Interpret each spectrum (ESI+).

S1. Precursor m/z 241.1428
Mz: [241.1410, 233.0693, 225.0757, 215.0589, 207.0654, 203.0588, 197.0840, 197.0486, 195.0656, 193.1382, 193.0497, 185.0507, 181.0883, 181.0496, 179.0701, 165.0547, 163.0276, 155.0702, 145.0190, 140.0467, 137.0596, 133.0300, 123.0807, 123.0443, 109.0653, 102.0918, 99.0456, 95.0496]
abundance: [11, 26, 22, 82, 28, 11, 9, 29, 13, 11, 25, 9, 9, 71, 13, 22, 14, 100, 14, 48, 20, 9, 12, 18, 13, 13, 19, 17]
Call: Low-mass fragments fit 155.0702 C8H11O3+, 123.0443 C7H7O2+, 109.0653 C7H9O+, 102.0918 C5H12NO+, 95.0496 C6H7O+. Formula: undetermined. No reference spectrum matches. Retention time: 74 s.

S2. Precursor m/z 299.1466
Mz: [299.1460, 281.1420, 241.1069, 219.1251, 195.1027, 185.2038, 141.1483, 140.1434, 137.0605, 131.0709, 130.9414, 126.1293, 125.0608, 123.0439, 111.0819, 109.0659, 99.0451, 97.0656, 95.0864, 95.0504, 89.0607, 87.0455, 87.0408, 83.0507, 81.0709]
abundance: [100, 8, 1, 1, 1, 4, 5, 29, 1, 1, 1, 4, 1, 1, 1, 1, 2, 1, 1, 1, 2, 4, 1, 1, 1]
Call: Composition C13H24NaO6+; not identified further. A better scan would help confirm this. Retention time: 72 s.

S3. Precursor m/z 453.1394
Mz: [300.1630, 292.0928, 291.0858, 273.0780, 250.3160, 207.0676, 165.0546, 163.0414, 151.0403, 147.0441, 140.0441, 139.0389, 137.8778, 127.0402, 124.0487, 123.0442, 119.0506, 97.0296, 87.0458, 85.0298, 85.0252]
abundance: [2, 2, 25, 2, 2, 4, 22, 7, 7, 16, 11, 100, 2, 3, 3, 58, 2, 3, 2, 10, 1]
assignment: [null, null, "C15H15O6+", null, null, null, "C9H9O3+", null, null, "C9H7O2+", null, "C7H7O3+", null, null, null, "C7H7O2+", null, null, null, null, null]
Call: Tentatively Catechin 7-O-glucopyranoside, OCC1OC(Oc2cc(O)c3c(c2)OC(c2ccc(O)c(O)c2)C(O)C3)C(O)C(O)C1O or a related isomer (C21H24O11, [M+H]+). Class: Flavonoids. Retention time: 78 s.
Candidates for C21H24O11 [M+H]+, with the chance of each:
Catechin 7-O-glucopyranoside, OCC1OC(Oc2cc(O)c3c(c2)OC(c2ccc(O)c(O)c2)C(O)C3)C(O)C(O)C1O (0.50)
Catechin-5-O-glucoside, OCC1OC(Oc2cc(O)cc3c2CC(O)C(c2ccc(O)c(O)c2)O3)C(O)C(O)C1O (0.17)
Catechin 4'-O-glucopyranoside, OCC1OC(Oc2ccc(C3Oc4cc(O)cc(O)c4CC3O)cc2O)C(O)C(O)C1O (0.07)
Catechin 3'-glucoside, OCC1OC(Oc2cc(C3Oc4cc(O)cc(O)c4CC3O)ccc2O)C(O)C(O)C1O (0.05)
none of these (0.21)

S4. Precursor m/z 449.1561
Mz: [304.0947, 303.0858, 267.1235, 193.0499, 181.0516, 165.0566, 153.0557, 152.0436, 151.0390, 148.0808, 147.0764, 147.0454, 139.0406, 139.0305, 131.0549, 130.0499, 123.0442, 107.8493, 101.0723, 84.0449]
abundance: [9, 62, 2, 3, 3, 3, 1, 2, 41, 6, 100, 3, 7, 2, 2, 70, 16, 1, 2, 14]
assignment: [null, "C16H15O6+", null, null, null, null, null, null, "C8H7O3+", null, "C5H11N2O3+", null, null, null, null, "C5H8NO3+", "C7H7O2+", null, null, "C4H6NO+"]
Call: C21H25N2O9+; most likely C21H24N2O9 as [M+H]+. No structure assigned. Retention time: 78 s.
Candidates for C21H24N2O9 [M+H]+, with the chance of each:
NC(=O)CCC(NCc1c(O)cc(O)c2c1OC(c1ccc(O)c(O)c1)C(O)C2)C(=O)O (in silico) (0.15)
none of these (0.85)

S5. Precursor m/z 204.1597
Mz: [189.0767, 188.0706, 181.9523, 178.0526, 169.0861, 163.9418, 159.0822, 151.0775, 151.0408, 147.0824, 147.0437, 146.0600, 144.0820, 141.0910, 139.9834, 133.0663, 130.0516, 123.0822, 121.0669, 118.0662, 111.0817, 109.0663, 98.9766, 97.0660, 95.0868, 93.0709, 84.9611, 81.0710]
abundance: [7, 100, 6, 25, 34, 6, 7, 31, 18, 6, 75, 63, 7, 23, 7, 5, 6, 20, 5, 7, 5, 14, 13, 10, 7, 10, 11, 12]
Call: Ion formula probably C10H22NO3+. A better scan would help confirm this. Some main peaks are unassigned, so the spectrum may be mixed. Retention time: 74 s.

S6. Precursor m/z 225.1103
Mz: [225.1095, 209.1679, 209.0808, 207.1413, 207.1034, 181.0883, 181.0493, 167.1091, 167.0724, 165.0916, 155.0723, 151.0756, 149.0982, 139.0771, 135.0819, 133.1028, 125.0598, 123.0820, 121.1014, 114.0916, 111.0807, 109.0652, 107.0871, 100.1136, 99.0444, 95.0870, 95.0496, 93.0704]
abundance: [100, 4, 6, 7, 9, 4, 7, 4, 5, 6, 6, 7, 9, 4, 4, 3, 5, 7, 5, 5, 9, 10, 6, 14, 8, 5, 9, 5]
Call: Ion formula probably C10H18NaO4+. A better scan would help confirm this. Retention time: 76 s.

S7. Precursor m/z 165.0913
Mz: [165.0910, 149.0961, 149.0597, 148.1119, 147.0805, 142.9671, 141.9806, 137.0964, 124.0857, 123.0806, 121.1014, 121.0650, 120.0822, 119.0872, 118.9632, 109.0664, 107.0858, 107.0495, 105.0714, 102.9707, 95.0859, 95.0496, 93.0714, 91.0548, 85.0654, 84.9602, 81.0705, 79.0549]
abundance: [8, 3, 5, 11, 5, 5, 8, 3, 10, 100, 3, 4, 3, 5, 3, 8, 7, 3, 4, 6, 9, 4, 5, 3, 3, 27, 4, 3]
assignment: ["precursor", null, "C9H9O2+ (CH4 lost)", null, "C10H11O+ (H2O lost)", null, null, null, null, null, null, null, null, null, null, null, "C8H11+ (C2H2O2 lost)", null, null, null, "C7H11+ (C3H2O2 lost)", null, null, null, null, null, null, null]
Call: C10H13O2+; most likely C10H12O2 as [M+H]+. No structure assigned. Retention time: 75 s.

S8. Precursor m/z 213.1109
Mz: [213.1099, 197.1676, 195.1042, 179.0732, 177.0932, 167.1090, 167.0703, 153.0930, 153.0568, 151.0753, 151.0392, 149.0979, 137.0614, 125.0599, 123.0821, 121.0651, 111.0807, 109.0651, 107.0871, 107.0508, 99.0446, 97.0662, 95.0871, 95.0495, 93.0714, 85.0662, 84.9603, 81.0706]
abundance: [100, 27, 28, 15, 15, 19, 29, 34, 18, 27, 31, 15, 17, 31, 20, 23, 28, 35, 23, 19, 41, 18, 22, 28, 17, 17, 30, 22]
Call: Ion formula probably C9H18NaO4+. The call may need more than this one scan. Retention time: 73 s.

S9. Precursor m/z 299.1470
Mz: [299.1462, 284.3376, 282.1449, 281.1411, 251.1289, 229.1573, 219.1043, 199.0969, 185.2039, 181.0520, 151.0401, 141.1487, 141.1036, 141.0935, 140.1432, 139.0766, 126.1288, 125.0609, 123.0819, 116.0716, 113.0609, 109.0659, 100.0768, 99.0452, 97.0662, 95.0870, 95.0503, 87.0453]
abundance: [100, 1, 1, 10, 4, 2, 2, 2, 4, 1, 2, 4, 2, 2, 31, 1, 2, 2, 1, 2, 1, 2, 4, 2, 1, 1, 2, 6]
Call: Ion formula probably C13H24NaO6+. A better scan would help confirm this. Retention time: 78 s.

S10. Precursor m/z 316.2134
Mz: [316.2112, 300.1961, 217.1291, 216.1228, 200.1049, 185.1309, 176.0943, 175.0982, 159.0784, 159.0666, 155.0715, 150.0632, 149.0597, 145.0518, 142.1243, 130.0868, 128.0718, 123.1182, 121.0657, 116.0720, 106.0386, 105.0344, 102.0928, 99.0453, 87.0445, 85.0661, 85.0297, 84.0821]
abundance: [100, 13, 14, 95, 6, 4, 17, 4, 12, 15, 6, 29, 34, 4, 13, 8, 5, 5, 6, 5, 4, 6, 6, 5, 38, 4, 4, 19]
assignment: ["precursor", null, null, "C10H18NO4+", null, null, null, null, null, null, null, null, "C9H9O2+", null, null, "C6H12NO2+", null, null, "C8H9O+", null, null, "C7H5O+", null, null, "C4H7O2+", null, null, null]
Call: Ion formula probably C16H30NO5+. A better scan would help confirm this. Retention time: 76 s.
Candidates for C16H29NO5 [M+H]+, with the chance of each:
COC(=O)CCC(=O)OCCN1C(C)(C)CC(O)CC1(C)C (0.24)
C=C(CC(=O)OC)OOCCN1C(C)(C)CC(O)CC1(C)C (0.14)
none of these (0.62)

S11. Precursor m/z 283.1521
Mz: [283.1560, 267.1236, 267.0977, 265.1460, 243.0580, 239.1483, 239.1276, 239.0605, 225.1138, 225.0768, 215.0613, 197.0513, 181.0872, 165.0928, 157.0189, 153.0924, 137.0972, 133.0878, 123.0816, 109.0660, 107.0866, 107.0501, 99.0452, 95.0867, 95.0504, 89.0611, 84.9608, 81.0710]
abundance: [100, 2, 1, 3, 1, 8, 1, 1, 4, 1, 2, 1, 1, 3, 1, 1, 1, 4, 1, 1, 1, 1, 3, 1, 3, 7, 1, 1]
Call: Formula: undetermined. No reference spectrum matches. Retention time: 77 s.

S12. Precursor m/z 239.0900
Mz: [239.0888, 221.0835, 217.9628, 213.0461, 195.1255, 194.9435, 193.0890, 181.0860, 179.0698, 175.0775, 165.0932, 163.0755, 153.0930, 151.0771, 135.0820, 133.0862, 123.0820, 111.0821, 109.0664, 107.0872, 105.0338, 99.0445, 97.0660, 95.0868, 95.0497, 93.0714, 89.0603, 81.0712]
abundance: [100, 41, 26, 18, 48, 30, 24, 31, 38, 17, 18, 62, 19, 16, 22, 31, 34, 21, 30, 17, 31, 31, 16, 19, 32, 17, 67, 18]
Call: Ion formula probably C10H16NaO5+. A better scan would help confirm this. Retention time: 79 s.

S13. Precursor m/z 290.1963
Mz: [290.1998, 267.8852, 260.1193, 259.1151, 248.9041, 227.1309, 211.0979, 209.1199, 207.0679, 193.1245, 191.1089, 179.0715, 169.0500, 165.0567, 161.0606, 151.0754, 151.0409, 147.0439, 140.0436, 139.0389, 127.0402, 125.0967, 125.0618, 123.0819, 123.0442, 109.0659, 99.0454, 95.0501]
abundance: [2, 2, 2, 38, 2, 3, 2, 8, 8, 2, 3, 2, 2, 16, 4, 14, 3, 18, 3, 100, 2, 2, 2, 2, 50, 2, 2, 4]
assignment: ["precursor", null, null, null, null, null, null, null, null, null, null, null, null, null, null, "C9H11O2+", null, "C9H7O2+", null, "C7H7O3+", null, null, null, null, "C7H7O2+", null, null, "C6H7O+"]
Call: Ion formula probably C14H28NO5+. A better scan would help confirm this. Retention time: 75 s.

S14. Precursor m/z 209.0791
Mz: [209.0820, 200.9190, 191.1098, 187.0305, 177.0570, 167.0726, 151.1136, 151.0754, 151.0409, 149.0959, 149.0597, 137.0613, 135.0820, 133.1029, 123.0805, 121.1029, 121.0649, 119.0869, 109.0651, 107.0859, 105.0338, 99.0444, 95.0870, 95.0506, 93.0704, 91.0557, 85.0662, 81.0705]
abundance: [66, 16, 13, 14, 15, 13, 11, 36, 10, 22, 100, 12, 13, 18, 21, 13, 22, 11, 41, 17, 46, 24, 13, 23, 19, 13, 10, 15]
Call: Low-mass fragments fit 121.0649 C8H9O+, 109.0651 C7H9O+, 107.0859 C8H11+, 99.0444 C5H7O2+, 93.0704 C7H9+, 81.0705 C6H9+. Formula: undetermined. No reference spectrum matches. Retention time: 74 s.

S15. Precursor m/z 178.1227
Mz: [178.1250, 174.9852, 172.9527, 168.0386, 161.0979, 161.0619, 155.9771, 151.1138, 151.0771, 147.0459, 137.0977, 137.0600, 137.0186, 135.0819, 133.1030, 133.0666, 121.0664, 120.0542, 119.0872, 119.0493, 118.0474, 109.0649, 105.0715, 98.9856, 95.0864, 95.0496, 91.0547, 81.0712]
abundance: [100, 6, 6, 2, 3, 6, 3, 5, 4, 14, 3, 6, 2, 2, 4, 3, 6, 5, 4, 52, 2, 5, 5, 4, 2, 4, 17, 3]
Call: Mass differences fit C3H9N to 119.0493. Low-mass fragments fit 109.0649 C7H9O+, 95.0496 C6H7O+, 91.0547 C7H7+. Possible markers: 91.0547 (benzyl or tropylium). Formula: undetermined. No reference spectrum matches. Retention time: 79 s.

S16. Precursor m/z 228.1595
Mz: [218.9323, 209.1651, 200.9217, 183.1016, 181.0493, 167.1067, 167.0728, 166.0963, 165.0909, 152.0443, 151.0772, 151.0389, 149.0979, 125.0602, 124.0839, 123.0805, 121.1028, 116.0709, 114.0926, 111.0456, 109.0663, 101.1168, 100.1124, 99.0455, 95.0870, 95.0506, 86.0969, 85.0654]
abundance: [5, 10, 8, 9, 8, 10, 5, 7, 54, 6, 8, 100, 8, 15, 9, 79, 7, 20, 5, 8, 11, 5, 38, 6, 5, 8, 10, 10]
assignment: [null, null, null, "C10H15O3+ (C2H7N lost)", null, "C10H15O2+ (C2H7NO lost)", null, null, "C10H13O2+ (C2H9NO lost)", null, null, null, null, "C7H9O2+", null, null, null, null, null, null, null, null, null, null, null, null, null, "C5H9O+"]
Call: Composition C12H22NO3+; not identified further. Retention time: 77 s.

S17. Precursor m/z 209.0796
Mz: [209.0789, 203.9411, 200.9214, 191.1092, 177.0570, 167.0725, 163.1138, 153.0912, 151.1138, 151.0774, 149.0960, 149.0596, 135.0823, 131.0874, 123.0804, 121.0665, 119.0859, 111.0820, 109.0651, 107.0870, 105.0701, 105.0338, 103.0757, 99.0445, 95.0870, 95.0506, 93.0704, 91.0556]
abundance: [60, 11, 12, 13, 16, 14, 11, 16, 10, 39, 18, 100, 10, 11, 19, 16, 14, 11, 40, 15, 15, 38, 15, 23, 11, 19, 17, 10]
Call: Mass differences fit C2H4O2 to 149.0596. Low-mass fragments fit 119.0859 C9H11+, 109.0651 C7H9O+, 105.0701 C8H9+, 103.0757 C5H11O2+, 99.0445 C5H7O2+, 93.0704 C7H9+. Formula: undetermined. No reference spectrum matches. Retention time: 80 s.

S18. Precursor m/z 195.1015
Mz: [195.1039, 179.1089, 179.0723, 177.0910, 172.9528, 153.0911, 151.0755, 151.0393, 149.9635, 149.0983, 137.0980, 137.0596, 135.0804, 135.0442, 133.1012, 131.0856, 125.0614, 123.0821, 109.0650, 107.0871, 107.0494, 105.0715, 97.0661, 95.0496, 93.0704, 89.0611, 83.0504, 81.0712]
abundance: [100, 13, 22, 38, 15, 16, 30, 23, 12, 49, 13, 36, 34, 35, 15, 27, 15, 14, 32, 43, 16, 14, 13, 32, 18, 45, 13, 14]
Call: Mass differences fit H2O to 177.0910, C2H2O to 153.0911, CH2O2 + H2O to 131.0856. Low-mass fragments fit 133.1012 C10H13+, 131.0856 C10H11+, 109.0650 C7H9O+, 107.0494 C7H7O+, 95.0496 C6H7O+, 93.0704 C7H9+. Formula: undetermined. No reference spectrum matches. Retention time: 79 s.

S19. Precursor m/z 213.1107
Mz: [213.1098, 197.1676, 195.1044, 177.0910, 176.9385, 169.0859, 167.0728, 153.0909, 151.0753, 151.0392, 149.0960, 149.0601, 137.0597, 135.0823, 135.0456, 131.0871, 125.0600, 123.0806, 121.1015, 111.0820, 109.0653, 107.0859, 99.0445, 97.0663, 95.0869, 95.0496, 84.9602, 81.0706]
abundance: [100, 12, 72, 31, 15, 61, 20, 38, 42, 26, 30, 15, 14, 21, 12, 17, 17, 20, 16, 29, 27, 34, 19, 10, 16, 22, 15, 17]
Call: Ion formula probably C9H18NaO4+. The call may need more than this one scan. Retention time: 79 s.

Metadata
Listed for the study as a whole: Homo sapiens, environmental samples
Instrument: Orbitrap (Q-Exactive)
Study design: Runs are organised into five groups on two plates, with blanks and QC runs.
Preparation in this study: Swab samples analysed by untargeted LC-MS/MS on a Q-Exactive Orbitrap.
Material: swab
